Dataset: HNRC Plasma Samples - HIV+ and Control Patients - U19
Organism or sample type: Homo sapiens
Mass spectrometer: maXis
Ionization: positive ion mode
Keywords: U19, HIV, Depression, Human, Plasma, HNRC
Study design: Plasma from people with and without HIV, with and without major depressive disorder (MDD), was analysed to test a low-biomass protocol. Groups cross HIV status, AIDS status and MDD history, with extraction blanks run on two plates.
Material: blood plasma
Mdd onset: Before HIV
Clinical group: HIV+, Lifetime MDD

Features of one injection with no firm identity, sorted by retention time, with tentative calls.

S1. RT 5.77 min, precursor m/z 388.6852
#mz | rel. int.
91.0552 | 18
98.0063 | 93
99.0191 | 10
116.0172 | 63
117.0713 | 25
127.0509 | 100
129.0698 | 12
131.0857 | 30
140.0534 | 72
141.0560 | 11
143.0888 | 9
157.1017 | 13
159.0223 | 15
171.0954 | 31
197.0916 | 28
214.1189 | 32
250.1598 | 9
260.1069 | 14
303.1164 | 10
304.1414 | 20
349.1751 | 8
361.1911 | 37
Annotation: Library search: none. No formula scored well. Low-mass fragments fit 157.1017 C12H13+, 131.0857 C10H11+, 129.0698 C10H9+, 127.0509 C5H7N2O2+, 99.0191 C3H3N2O2+, 91.0552 C7H7+.

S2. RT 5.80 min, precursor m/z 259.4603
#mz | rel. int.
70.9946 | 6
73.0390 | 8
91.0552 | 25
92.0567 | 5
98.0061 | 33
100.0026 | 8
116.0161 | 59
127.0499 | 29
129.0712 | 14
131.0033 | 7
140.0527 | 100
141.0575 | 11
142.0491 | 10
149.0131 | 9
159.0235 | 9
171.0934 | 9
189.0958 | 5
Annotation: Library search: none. No formula scored well.

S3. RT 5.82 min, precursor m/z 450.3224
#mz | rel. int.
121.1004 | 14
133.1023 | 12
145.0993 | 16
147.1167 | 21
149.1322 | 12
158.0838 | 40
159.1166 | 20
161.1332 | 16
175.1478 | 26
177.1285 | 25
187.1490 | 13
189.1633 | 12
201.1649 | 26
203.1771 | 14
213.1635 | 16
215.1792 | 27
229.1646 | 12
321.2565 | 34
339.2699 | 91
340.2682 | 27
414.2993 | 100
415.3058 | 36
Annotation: The ion is C26H44NO5+.

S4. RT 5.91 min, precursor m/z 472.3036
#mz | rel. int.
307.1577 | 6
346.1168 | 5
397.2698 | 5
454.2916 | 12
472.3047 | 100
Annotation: The ion is C26H43NNaO5+. This scan alone may not settle the call.

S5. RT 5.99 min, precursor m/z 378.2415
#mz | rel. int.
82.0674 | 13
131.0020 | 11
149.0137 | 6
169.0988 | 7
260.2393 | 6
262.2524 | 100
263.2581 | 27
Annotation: The ion is C18H37NO5P+. This scan alone may not settle the call.

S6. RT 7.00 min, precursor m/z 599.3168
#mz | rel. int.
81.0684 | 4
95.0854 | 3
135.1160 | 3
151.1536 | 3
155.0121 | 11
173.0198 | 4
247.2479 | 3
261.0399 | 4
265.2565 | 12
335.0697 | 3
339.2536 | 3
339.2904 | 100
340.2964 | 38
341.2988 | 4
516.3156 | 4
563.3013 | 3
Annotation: C27H52O12P+; most likely C27H51O12P as [M+H]+. No structure assigned. This scan alone may not settle the call. (p = 0.73).
Peak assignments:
339.2904 = C21H39O3+
261.0399 = C13H9O6+

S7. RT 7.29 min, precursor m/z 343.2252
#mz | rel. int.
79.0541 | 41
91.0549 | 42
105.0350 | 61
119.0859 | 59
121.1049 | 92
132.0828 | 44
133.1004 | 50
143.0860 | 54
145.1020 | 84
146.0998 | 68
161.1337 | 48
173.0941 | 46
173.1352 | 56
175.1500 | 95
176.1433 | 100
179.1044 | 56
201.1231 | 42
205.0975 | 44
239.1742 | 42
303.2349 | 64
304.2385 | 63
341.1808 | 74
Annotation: Ion formula probably C20H32NaO3+. Much of the strong signal is not assigned to this ion.

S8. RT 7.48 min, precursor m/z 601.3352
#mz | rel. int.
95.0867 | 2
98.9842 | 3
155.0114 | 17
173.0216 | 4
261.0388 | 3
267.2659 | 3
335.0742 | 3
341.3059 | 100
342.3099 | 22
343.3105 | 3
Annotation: Likely the lipid LPI 18:0 (C27H53O12P, [M+H]+). (p = 0.78).
Peak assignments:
341.3059 = C21H41O3+
173.0216 = C3H10O6P+
155.0114 = C3H8O5P+

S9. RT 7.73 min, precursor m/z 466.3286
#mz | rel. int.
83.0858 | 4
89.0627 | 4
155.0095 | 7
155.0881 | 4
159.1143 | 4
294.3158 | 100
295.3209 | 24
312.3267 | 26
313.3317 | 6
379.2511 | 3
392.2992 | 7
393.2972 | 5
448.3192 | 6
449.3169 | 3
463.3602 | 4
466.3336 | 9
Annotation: C23H49NO6P+; most likely C23H48NO6P as [M+H]+. No structure assigned. This scan alone may not settle the call. (p = 0.78).
Peak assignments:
466.3336 = C23H49NO6P+ precursor
448.3192 = C23H47NO5P+
312.3267 = C20H42NO+
294.3158 = C20H40N+

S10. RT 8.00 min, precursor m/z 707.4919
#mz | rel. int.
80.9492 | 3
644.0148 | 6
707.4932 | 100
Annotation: Ion formula probably C35H72NaO12+. Another ion of the same compound would help confirm this.

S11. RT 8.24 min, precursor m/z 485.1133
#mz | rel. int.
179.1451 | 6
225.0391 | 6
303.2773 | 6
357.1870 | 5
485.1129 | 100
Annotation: Ion formula probably C23H21F3N2NaO3S+. Another ion of the same compound would help confirm this.

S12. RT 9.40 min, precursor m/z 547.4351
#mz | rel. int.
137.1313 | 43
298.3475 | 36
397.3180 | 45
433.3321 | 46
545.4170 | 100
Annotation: Ion formula probably C34H59O5+. This scan alone may not settle the call.

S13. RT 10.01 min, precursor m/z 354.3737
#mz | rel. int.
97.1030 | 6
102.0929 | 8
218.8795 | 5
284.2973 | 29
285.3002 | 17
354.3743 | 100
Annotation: Likely amylamine-C18:0, CCCCCCCCCCCCCCCCCC(=O)NCCCCC or a close isomer (C23H47NO, [M+H]+).

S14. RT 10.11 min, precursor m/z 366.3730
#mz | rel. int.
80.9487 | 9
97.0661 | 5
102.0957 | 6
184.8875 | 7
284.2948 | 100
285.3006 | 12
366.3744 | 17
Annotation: The ion is C24H48NO+. This scan alone may not settle the call. (p = 0.96).
Peak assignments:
366.3744 = C24H48NO+ precursor
284.2948 = C18H38NO+
97.0661 = C6H9O+
Ranked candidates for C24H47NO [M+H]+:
N-cyclohexyloctadecanamide, CCCCCCCCCCCCCCCCCC(=O)NC1CCCCC1, p=20%
N-cyclohexyl-7-ethyl-2-pentylundecanamide, CCCCCC(CCCCC(CC)CCCC)C(=O)NC1CCCCC1, p=3%
N-(3-ethylcyclobutyl)octadecanamide, CCCCCCCCCCCCCCCCCC(=O)NC1CC(CC)C1, p=3%
something else, p=74%

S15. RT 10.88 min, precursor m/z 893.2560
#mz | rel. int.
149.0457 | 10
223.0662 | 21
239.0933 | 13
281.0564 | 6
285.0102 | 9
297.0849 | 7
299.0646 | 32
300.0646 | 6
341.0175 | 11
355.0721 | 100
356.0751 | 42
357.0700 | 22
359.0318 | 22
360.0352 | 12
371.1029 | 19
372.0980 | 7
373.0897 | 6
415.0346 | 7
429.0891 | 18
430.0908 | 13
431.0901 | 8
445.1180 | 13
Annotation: Reads as siloxane background ion. (p = 0.95)

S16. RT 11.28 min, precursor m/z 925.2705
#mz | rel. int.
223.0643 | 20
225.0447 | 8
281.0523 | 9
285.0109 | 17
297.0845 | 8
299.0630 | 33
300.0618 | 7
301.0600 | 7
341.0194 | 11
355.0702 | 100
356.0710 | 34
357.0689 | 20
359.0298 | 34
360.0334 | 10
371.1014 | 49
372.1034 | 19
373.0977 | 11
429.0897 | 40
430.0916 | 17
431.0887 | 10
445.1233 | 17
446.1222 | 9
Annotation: Reads as siloxane background ion. (p = 0.95)

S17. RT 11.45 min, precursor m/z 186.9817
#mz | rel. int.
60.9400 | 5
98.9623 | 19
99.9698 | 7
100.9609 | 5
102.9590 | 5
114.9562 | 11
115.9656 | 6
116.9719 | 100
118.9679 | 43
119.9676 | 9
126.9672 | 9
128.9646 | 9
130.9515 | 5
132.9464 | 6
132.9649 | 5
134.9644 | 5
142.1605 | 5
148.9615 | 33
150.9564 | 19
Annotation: Reads as inorganic or metal-containing ion. (p = 0.80)

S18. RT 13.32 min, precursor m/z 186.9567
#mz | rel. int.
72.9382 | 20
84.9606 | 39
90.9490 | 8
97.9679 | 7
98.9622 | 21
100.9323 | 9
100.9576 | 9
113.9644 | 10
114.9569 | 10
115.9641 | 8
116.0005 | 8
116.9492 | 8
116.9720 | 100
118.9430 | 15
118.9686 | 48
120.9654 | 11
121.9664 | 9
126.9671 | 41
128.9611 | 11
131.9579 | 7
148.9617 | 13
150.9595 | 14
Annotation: Reads as inorganic or metal-containing ion. (p = 0.80)
